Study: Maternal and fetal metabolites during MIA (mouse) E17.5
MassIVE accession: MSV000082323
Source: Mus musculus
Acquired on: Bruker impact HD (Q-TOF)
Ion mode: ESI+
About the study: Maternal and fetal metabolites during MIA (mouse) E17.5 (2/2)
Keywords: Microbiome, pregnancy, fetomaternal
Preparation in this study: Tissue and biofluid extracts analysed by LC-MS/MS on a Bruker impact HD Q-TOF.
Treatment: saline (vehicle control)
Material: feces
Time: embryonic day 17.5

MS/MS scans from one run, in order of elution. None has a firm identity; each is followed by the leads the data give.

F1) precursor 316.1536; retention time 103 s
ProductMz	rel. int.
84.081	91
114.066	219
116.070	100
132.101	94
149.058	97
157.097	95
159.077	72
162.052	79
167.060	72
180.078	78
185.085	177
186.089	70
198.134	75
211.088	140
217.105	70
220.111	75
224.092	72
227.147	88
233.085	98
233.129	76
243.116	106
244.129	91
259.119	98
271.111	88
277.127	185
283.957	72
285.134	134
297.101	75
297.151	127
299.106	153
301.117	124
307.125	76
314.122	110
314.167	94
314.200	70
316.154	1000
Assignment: Ion formula C18H22NO4+; adduct and structure open.

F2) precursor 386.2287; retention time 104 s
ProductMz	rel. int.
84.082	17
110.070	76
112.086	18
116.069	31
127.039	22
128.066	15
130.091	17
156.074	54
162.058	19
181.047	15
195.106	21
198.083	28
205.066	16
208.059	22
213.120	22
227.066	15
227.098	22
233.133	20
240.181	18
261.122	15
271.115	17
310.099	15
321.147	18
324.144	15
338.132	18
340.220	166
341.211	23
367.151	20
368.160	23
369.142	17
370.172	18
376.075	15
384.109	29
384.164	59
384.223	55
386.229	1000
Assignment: Ion formula probably C18H32N3O6+.

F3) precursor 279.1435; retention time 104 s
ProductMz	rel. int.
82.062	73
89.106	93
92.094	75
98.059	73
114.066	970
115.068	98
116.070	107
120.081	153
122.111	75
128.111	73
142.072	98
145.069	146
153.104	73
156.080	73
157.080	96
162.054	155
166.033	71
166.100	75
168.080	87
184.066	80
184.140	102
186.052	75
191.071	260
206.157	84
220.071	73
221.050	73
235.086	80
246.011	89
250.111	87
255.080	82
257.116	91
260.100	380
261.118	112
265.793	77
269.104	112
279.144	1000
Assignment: Low-mass fragments fit 120.081 C8H10N+, 116.070 C5H10NO2+, 89.106 C4H13N2+. No confident formula. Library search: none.

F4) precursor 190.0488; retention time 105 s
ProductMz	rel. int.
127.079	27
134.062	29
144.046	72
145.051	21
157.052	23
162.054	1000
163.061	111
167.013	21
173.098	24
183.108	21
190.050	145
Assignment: Likely Kynurenic acid, O=C(O)c1cc(=O)c2ccccc2[nH]1 (C10H7NO3, [M+H]+). This scan alone may not settle the call. Estimated probability 0.70.
Assigned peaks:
  190.050 C10H8NO3+ (precursor)
  162.054 C9H8NO2+ loss of CO
Candidates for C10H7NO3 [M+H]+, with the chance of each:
  Kynurenic acid, O=C(O)c1cc(=O)c2ccccc2[nH]1 (0.70)
  8-hydroxy-2-quinolinecarboxylic acid, O=C(O)c1ccc2cccc(O)c2n1 (0.04)
  other (0.26)

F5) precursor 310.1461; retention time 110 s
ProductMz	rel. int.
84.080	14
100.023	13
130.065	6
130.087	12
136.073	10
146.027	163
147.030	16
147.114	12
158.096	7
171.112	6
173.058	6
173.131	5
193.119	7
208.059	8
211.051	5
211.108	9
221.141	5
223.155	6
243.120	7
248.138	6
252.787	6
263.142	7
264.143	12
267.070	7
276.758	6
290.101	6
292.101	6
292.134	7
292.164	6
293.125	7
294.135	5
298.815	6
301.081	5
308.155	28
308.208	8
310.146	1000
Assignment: Low-mass fragments fit 130.087 C6H12NO2+, 84.080 C5H10N+. No confident formula. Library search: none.

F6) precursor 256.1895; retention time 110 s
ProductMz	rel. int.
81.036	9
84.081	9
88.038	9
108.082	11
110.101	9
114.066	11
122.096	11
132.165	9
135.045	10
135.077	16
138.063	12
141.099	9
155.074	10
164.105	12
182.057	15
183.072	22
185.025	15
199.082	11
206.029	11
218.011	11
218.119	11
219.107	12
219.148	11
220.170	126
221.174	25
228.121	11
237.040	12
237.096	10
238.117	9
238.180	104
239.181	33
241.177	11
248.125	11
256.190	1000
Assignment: Likely formula C14H25NO3 ([M+H]+, ion C14H26NO3+).

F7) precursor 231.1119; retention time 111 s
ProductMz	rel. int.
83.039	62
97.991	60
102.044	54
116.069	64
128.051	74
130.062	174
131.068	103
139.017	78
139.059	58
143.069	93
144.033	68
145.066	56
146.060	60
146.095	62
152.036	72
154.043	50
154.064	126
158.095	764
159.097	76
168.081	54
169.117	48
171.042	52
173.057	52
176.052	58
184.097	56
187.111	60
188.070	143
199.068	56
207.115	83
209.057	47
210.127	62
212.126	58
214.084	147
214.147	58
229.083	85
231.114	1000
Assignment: Neutral losses: NH3 to 214.084. Candidate ion formulas, none certain: C13H15N2O2+, score 0.97. Top candidate: [M+H]+ of C13H14N2O2. Assuming C13H15N2O2+: peaks explained: 214.084 C13H12NO2+, 188.070 C11H10NO2+, 168.081 C12H10N+, 158.095 C11H12N+, 154.064 C11H8N+, 146.095 C10H12N+, 146.060 C9H8NO+. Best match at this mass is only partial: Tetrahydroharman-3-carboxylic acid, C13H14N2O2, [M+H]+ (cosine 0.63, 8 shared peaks).

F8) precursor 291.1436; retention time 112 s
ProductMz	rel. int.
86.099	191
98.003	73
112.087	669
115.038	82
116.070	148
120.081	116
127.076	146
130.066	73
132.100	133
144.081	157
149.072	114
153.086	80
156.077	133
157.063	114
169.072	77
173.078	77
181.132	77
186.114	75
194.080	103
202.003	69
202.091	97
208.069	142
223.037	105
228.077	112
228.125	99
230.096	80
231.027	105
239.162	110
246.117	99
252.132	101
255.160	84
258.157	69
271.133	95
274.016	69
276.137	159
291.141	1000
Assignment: Low-mass fragments fit 144.081 C10H10N+, 127.076 C7H11O2+, 120.081 C8H10N+, 116.070 C5H10NO2+, 115.038 C5H7O3+. Candidate ion formulas, none certain: C14H19N4O3+, score 0.10. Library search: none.

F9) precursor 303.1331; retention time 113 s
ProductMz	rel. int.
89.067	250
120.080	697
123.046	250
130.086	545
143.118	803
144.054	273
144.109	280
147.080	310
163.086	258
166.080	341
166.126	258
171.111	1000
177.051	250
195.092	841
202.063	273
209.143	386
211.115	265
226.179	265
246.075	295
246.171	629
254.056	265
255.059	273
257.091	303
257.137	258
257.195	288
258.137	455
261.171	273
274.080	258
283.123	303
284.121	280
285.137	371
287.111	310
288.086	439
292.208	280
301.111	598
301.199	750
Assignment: Neutral losses: C2H6O to 257.091. Low-mass fragments fit 143.118 C7H15N2O+, 120.080 C8H10N+. No confident formula. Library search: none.

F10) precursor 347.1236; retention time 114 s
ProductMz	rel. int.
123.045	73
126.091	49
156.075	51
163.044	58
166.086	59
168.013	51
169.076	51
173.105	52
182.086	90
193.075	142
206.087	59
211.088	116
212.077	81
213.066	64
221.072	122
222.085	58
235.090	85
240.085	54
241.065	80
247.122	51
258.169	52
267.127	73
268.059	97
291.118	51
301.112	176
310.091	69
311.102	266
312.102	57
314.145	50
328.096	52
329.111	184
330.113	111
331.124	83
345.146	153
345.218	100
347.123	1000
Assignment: Likely formula C17H18N2O6 ([M+H]+, ion C17H19N2O6+).

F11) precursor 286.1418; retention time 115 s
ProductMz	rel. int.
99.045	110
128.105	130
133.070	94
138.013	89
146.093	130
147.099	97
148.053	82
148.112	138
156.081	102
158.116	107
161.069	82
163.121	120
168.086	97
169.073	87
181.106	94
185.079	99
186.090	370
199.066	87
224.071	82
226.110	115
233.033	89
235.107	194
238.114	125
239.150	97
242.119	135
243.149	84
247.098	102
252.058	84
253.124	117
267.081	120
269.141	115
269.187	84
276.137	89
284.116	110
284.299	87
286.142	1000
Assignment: Ion formula probably C17H20NO3+. This scan alone may not settle the call.

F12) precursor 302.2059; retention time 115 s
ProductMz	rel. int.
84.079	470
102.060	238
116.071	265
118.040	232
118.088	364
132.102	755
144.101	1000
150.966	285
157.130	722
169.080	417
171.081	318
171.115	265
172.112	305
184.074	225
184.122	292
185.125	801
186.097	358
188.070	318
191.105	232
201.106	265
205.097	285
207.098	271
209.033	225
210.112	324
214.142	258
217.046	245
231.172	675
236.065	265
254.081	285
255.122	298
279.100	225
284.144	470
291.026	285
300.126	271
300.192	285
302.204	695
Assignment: Ion formula C14H28N3O4+; adduct and structure open. This scan alone may not settle the call.

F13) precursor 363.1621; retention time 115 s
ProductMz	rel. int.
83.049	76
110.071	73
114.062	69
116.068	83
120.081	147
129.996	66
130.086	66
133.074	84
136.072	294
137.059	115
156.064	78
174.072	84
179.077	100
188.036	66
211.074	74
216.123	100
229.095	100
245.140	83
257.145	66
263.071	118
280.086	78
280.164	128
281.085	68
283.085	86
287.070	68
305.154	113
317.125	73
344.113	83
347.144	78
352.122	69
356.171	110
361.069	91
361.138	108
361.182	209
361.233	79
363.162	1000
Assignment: Low-mass fragments fit 130.086 C6H12NO2+, 120.081 C8H10N+. No confident formula. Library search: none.

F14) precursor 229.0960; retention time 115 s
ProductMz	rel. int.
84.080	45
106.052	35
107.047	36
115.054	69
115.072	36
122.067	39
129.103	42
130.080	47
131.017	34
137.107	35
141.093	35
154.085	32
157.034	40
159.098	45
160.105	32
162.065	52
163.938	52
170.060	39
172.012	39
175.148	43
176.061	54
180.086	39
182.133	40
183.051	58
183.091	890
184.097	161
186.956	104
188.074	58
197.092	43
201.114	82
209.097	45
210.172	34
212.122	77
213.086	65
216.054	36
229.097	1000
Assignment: Ion formula probably C13H13N2O2+. Estimated probability 0.60.
Assigned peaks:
  229.097 C13H13N2O2+ (precursor)
  183.091 C12H11N2+ loss of CH2O2
  170.060 C11H8NO+ loss of C2H5NO
  115.054 C9H7+

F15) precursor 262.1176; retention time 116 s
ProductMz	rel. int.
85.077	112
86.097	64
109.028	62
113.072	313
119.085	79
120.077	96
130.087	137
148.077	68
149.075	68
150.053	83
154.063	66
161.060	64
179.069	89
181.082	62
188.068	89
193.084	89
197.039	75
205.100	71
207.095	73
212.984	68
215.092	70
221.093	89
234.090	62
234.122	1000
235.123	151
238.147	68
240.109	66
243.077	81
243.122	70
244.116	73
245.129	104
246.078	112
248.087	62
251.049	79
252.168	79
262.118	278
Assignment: Tentatively Imazapyr, CC(C)C1(C)NC(c2ncccc2C(=O)O)=NC1=O (C13H15N3O3, [M+H]+). Estimated probability 0.61.
Assigned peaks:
  262.118 C13H16N3O3+ (precursor)
  234.122 C12H16N3O2+ loss of CO
  193.084 C11H13O3+ loss of C2H3N3
  179.069 C10H11O3+ loss of C3H5N3
  161.060 C10H9O2+
  150.053 C8H8NO2+
  130.087 C6H12NO2+
  120.077 C3H10N3O2+
  119.085 C9H11+
  109.028 C6H5O2+
  86.097 C5H12N+
  85.077 C4H9N2+
Candidates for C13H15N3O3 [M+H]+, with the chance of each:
  Imazapyr, CC(C)C1(C)NC(c2ncccc2C(=O)O)=NC1=O (0.61)
  other (0.39)
